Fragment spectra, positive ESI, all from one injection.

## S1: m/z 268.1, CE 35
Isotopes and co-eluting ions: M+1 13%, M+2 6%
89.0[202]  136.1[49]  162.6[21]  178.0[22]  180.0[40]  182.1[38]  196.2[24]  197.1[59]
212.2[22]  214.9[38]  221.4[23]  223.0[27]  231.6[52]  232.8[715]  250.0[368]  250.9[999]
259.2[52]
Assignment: Ion formula probably C10H22NO7+. This spectrum alone may not be enough to confirm it. RT = 26.3 min

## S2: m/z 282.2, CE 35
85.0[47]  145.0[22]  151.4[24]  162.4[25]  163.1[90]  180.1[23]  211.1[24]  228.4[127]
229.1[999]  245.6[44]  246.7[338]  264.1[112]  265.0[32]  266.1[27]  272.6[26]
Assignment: Ion formula probably C11H24NO7+. A better scan would help confirm this. RT = 26.3 min

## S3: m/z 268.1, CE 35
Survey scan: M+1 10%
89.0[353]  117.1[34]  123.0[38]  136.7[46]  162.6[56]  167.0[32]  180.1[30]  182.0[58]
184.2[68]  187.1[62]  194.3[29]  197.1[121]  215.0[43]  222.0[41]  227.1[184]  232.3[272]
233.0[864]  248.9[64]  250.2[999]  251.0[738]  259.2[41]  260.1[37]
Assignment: Ion formula probably C10H22NO7+. This spectrum alone may not be enough to confirm it. RT = 26.4 min

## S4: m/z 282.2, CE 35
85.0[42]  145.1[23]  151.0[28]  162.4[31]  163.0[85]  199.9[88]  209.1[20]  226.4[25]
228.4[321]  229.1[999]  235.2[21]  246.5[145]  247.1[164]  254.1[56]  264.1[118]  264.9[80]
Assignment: Ion formula C11H24NO7+; adduct and structure open. A better scan would help confirm this. RT = 26.4 min

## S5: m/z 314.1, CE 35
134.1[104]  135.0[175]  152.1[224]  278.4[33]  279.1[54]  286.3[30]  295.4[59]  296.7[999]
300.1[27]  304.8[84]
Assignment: Ion formula probably C11H24NO9+. This spectrum alone may not be enough to confirm it. The spectrum may be mixed. RT = 26.4 min

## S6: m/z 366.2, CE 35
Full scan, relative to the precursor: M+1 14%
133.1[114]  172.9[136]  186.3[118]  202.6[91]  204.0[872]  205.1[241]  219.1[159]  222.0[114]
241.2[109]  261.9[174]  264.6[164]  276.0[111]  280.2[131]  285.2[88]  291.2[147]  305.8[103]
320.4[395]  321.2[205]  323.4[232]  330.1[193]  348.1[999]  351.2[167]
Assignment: Ion formula probably C16H32NO8+. This spectrum alone may not be enough to confirm it. RT = 26.4 min

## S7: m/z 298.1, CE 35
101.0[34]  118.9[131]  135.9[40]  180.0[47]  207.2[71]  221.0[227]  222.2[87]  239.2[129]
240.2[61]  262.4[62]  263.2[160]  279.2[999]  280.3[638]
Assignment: Ion formula probably C11H24NO8+. This spectrum alone may not be enough to confirm it. RT = 26.4 min

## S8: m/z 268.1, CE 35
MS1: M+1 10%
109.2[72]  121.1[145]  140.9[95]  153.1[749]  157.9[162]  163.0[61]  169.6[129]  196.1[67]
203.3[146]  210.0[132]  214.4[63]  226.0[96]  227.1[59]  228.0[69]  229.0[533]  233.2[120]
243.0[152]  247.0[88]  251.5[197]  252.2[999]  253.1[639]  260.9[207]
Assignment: Ion formula probably C10H22NO7+. A better scan would help confirm this. RT = 26.4 min

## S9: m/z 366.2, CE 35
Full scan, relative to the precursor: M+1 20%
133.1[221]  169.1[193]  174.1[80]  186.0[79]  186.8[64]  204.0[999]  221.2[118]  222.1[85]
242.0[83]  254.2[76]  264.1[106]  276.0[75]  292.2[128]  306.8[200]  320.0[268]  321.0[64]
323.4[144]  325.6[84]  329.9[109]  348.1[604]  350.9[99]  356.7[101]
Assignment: Ion formula probably C16H32NO8+. This spectrum alone may not be enough to confirm it. RT = 26.4 min

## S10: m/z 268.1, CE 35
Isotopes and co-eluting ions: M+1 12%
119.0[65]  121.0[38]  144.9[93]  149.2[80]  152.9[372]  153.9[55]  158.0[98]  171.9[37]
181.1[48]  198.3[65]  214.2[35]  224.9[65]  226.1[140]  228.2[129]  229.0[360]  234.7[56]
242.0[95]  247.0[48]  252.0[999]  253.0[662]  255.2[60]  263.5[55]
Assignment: Ion formula probably C10H22NO7+. A better scan would help confirm this. RT = 26.4 min

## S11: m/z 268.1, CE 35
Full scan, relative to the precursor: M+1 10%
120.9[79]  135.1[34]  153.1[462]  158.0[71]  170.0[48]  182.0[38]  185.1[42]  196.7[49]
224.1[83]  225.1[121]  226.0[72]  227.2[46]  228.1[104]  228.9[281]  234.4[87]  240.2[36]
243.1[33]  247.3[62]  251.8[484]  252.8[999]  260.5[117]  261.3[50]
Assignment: Ion formula probably C10H22NO7+. A better scan would help confirm this. RT = 26.7 min

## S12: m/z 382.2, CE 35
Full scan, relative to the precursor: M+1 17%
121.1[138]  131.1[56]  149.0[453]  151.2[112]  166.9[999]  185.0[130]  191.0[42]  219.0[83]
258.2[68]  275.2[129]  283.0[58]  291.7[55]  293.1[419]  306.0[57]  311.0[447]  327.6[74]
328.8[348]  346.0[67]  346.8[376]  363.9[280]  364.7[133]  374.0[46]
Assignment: Ion formula probably C16H32NO9+. A better scan would help confirm this. RT = 26.7 min

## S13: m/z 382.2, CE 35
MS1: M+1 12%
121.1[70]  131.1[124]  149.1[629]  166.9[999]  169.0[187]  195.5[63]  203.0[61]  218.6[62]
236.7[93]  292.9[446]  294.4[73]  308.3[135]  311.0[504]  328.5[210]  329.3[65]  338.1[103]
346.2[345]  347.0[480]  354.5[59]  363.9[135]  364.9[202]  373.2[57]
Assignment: Ion formula probably C16H32NO9+. A better scan would help confirm this. RT = 26.8 min

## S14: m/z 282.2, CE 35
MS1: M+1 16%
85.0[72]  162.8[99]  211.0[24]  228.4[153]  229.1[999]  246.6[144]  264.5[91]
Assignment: Ion formula C11H24NO7+; adduct and structure open. A better scan would help confirm this. RT = 26.9 min

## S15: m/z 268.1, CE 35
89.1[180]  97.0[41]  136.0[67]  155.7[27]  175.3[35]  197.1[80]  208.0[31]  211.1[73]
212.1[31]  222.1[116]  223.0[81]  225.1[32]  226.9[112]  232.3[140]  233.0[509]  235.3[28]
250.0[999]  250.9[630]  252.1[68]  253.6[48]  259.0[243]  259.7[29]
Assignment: Ion formula probably C10H22NO7+. This spectrum alone may not be enough to confirm it. RT = 26.9 min

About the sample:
Listed for the study as a whole: Petroselinum crispum, blank sample
MS platform: LTQ-FT (Thermo Fisher Scientific)
Sample metadata: cultivar: Paramount; treatment: greenhouse grown, 15N labeled; organism: Petroselinum crispum; tissue: shoot
Title: LC-MS analysis of parsley
